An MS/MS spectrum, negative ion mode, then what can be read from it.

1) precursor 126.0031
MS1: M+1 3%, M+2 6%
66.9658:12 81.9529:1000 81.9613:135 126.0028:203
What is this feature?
Likely inorganic or metal-containing ion. A better scan would help confirm this. (p = 0.78). It comes off at 635 s. Energy setting: 35.

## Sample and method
Source: Homo sapiens
Acquired on: Thermo Orbitrap Fusion Lumos Tribrid
Preparation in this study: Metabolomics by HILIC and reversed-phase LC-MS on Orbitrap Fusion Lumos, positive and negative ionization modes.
Material: CAR-T cells
Health: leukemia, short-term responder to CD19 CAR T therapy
Method: HILIC negative mode
Treatment: untreated control
Data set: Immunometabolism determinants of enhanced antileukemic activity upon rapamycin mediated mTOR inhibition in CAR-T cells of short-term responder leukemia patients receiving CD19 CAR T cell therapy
